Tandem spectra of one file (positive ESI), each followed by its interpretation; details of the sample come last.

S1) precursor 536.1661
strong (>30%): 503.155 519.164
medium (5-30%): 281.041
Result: Reads as siloxane background ion. A better scan would help confirm this. tR 4.8 min.

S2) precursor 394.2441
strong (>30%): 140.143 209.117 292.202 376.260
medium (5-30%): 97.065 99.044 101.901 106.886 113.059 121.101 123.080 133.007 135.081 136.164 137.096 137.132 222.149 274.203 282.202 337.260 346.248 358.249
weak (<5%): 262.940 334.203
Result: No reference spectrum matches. Formula: undetermined. By mass alone: 140.143 C9H18N+, 137.132 C10H17+, 135.081 C9H11O+, 121.101 C9H13+. tR 5.0 min.

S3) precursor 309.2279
strong (>30%): 117.091 [C6H13O2+ (loss of C9H20O4)] 123.080 [C8H11O+ (loss of C7H22O5)] 221.151 251.125
medium (5-30%): 95.086 [C7H11+] 97.065 [C6H9O+] 99.081 [C6H11O+] 107.086 [C8H11+] 109.065 [C7H9O+] 109.101 [C8H13+] 113.060 [C6H9O2+ (loss of C9H24O4)] 115.075 [C6H11O2+ (loss of C9H22O4)] 121.101 [C9H13+ (loss of C6H20O6)] 123.117 [C9H15+ (loss of C6H18O6)] 125.096 [C8H13O+ (loss of C7H20O5)] 137.096 [C9H13O+ (loss of C6H20O5)] 139.075 [C8H11O2+ (loss of C7H22O4)] 140.144 153.091 [C9H13O2+ (loss of C6H20O4)] 165.091 [C10H13O2+ (loss of C5H20O4)] 175.133 [C9H19O3+ (loss of C6H14O3)] 195.100 221.114 231.137 233.114 251.089 263.162 291.157
Result: C15H33O6+; most likely C15H32O6 as [M+H]+. No structure assigned. A better scan would help confirm this. tR 4.7 min.
Structure candidates for C15H32O6 [M+H]+, most likely first: 0.12 PPG (5), CC(O)COC(C)COC(C)COC(C)COC(C)CO; 0.09 OCCCOCCCOCCCOCCCOCCCO; 0.03 COC(C)COCC(C)OCCOC(C)COCC(C)O; 0.76 not listed

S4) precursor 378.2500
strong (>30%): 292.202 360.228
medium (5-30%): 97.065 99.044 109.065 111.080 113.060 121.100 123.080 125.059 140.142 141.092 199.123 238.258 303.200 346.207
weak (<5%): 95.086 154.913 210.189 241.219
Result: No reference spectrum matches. Formula: undetermined. By mass alone: 141.092 C8H13O2+, 140.142 C9H18N+, 113.060 C6H9O2+, 109.065 C7H9O+. tR 5.5 min.

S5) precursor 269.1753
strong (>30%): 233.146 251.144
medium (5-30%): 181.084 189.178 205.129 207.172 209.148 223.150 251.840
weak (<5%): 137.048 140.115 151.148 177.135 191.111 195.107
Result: The ion is C15H25O4+. A better scan would help confirm this. Some main peaks are unassigned, so the spectrum may be mixed. tR 4.7 min.

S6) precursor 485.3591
strong (>30%): 485.358 [C26H49N2O6+ precursor]
medium (5-30%): 102.091 [C5H12NO+] 302.196 [C15H28NO5+ (piece *OC(=O)CCC(=O)OC1CC(C)(C)N(CCO)C(C)(C)C1)]
weak (<5%): 123.117 [C9H15+] 128.107 [C7H14NO+] 184.169 [C11H22NO+ (piece *C1CC(C)(C)N(CCO)C(C)(C)C1)] 195.099 353.194 424.306
Result: [M+H]+ of C26H48N2O6, probably CC1(C)CC(OC(=O)CCC(=O)OC2CC(C)(C)N(CCO)C(C)(C)C2)CC(C)(C)N1CCO. Class: Piperidines. tR 5.4 min.
Structure candidates for C26H48N2O6 [M+H]+, most likely first: 0.71 CC1(C)CC(OC(=O)CCC(=O)OC2CC(C)(C)N(CCO)C(C)(C)C2)CC(C)(C)N1CCO; 0.04 CCON1C(C)(C)CC(OC(=O)CCC(=O)OC2CC(C)(C)N(OCC)C(C)(C)C2)CC1(C)C; 0.25 not listed

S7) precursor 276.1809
strong (>30%): 149.060 [C9H9O2+ (loss of C4H17NO3)] 258.148
medium (5-30%): 97.064 [C6H9O+ (loss of C7H17NO4)] 109.065 [C7H9O+ (loss of C6H17NO4)] 111.081 [C7H11O+ (loss of C6H15NO4)] 113.059 [C6H9O2+ (loss of C7H17NO3)] 121.100 123.081 [C8H11O+ (loss of C5H15NO4)] 124.972 127.075 [C7H11O2+ (loss of C6H15NO3)] 132.101 [C6H14NO2+ (loss of C7H12O3)] 137.096 [C9H13O+ (loss of C4H13NO4)] 143.106 [C8H15O2+ (loss of C5H11NO3)] 145.101 [C11H13+ (loss of C2H13NO5)] 153.092 157.121 [C9H17O2+ (loss of C4H9NO3)] 163.072 191.106 [C12H15O2+ (loss of CH11NO3)] 230.144 236.038 247.217 258.181 261.157
Result: Ion formula probably C13H26NO5+. tR 5.0 min.

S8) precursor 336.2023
strong (>30%): 136.052 [C8H8O2+•]
medium (5-30%): 123.117 [C9H15+] 124.112 140.143 242.138 [C12H20NO4+ (loss of C3H10O3)] 319.183
weak (<5%): 162.067 318.207
Result: Ion formula probably C15H30NO7+. The call may need more than this one scan. tR 4.9 min.

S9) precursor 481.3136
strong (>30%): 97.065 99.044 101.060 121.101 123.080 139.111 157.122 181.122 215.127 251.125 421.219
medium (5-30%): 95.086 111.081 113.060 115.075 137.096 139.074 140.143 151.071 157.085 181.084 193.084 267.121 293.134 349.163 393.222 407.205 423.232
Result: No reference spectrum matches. Formula: undetermined. By mass alone: 140.143 C9H18N+, 113.060 C6H9O2+, 95.086 C7H11+. tR 5.1 min.

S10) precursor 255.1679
strong (>30%): 255.170 [C13H23N2O3+ precursor]
medium (5-30%): 123.117 [C9H15+ (loss of C4H8N2O3)] 138.128 [C9H16N+ (loss of C4H7NO3)] 166.086 [C9H12NO2+ (loss of C4H11NO)] 195.138 [C12H19O2+ (loss of CH4N2O)]
weak (<5%): 95.085 [C7H11+ (loss of C6H12N2O3)] 109.101 [C8H13+ (loss of C5H10N2O3)] 111.080 [C7H11O+ (loss of C6H12N2O2)] 123.041 123.081 [C8H11O+ (loss of C5H12N2O2)] 137.096 [C9H13O+ (loss of C4H10N2O2)] 139.075 [C8H11O2+ (loss of C5H12N2O)] 140.143 [C9H18N+ (loss of C4H5NO3)] 156.138 [C9H18NO+ (loss of C4H5NO2)] 177.091 [C11H13O2+ (loss of C2H10N2O)] 181.086 [C10H13O3+ (loss of C3H10N2)] 181.122 [C11H17O2+ (loss of C2H6N2O)] 191.071 195.101 [C11H15O3+ (loss of C2H8N2)] 197.115 199.096 209.117 [C12H17O3+ (loss of CH6N2)] 209.153 219.138 222.149 223.096 237.112 237.148
Result: C13H23N2O3+; most likely C13H22N2O3 as [M+H]+. No structure assigned. tR 5.0 min.
Structure candidates for C13H22N2O3 [M+H]+, most likely first: 0.09 CC1(C)CC(N2C(=O)CCC2=O)CC(C)(C)N1O; 0.09 CC1(C)CC(NC(=O)C=CC=O)CC(C)(C)N1O; 0.82 not listed

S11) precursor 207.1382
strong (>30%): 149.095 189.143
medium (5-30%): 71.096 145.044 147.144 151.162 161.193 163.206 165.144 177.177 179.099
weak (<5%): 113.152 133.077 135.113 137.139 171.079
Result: The ion is C13H19O2+. A better scan would help confirm this. Some main peaks are unassigned, so the spectrum may be mixed. tR 5.5 min.

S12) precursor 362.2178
strong (>30%): 91.054 [C7H7+] 92.058 97.065 [C6H9O+] 99.044 [C5H7O2+] 101.060 [C5H9O2+] 113.060 [C6H9O2+] 115.075 [C6H11O2+] 123.081 [C8H11O+] 260.175 344.185 [C17H28O7+•] 344.229
medium (5-30%): 93.061 95.085 [C7H11+] 111.080 [C7H11O+] 116.106 121.100 [C9H13+] 123.116 [C9H15+] 125.060 [C7H9O2+] 127.076 [C7H11O2+] 139.075 [C8H11O2+] 141.091 [C8H13O2+] 157.084 165.090 [C10H13O2+ (loss of C7H19NO5)] 167.106 [C10H15O2+ (loss of C7H17NO5)] 205.124 292.199 320.193 344.316
Result: C17H32NO7+; most likely C17H28O7 as [M+NH4]+. No structure assigned. A better scan would help confirm this. tR 5.5 min.

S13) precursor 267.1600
strong (>30%): 267.158 [C15H23O4+ precursor]
medium (5-30%): 109.065 [C7H9O+ (loss of C8H14O3)] 121.101 [C9H13+ (loss of C6H10O4)] 123.080 [C8H11O+ (loss of C7H12O3)] 125.096 [C8H13O+ (loss of C7H10O3)] 139.075 [C8H11O2+ (loss of C7H12O2)] 140.107 151.074 [C9H11O2+ (loss of C6H12O2)] 165.091 [C10H13O2+ (loss of C5H10O2)] 169.086 [C9H13O3+ (loss of C6H10O)] 197.078 203.143 [C14H19O+ (loss of CH2O2 + H2O)] 209.117 [C12H17O3+ (loss of C3H6O)] 221.153 [C14H21O2+ (loss of CH2O2)] 235.096 249.147 [C15H21O3+ (loss of H2O)]
weak (<5%): 113.060 [C6H9O2+ (loss of C9H14O2)] 135.080 [C9H11O+ (loss of C6H12O3)] 137.096 [C9H13O+ (loss of C6H10O3)] 163.112 [C11H15O+ (loss of C4H8O3)] 179.106 [C11H15O2+ (loss of C4H8O2)] 189.127 [C13H17O+ (loss of C2H6O3)] 193.122 [C12H17O2+ (loss of C3H6O2)] 207.138 [C13H19O2+ (loss of C2H4O2)] 211.096 [C11H15O4+ (loss of C4H8)] 231.137 [C15H19O2+ (loss of 2 H2O)] 249.178 249.201
Result: C15H23O4+; most likely C15H22O4 as [M+H]+. No structure assigned. tR 5.2 min.

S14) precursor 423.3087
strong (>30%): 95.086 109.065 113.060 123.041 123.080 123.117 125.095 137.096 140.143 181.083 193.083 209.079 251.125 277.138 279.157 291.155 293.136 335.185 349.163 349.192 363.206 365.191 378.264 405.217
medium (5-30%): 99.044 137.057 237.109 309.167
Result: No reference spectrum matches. Formula: undetermined. By mass alone: 140.143 C9H18N+, 123.117 C9H15+, 95.086 C7H11+. tR 5.2 min.

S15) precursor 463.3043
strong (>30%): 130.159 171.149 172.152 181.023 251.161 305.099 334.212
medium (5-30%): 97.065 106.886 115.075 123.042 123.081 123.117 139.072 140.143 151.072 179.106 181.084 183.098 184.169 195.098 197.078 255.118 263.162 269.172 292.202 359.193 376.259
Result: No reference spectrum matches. Formula: undetermined. By mass alone: 140.143 C9H18N+, 130.159 C8H20N+, 123.117 C9H15+. tR 5.3 min.

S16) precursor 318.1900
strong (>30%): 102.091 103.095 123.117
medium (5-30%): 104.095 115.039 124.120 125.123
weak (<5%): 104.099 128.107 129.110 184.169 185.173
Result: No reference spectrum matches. Formula: undetermined. By mass alone: 123.117 C9H15+, 115.039 C5H7O3+. tR 4.6 min.

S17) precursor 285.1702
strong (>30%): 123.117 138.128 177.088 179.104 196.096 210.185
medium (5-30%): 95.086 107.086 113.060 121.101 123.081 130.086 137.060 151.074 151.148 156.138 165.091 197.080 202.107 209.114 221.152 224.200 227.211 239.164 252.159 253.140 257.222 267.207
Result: Ion formula probably C15H25O5+. A better scan would help confirm this. tR 4.6 min.

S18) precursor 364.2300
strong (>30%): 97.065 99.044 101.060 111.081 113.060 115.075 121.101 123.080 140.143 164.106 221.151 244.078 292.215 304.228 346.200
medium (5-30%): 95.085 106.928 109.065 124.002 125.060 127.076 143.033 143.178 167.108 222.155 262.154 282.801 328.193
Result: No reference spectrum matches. Formula: undetermined. By mass alone: 143.178 C10H23+, 140.143 C9H18N+, 127.076 C7H11O2+, 121.101 C9H13+, 109.065 C7H9O+. tR 5.0 min.

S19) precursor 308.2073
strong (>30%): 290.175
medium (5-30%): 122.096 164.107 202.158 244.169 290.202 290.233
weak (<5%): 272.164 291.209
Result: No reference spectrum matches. Formula: undetermined. tR 5.5 min.

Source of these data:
Sample origin: Homo sapiens
Instrument: LTQ Orbitrap Velos
Study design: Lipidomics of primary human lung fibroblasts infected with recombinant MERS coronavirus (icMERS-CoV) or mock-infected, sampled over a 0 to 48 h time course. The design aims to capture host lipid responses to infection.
Run details: material: primary lung fibroblasts; time: 36 h; treatment: mock infection (control); method: lipidomics LC-MS/MS, HSST3 column, positive mode
Project: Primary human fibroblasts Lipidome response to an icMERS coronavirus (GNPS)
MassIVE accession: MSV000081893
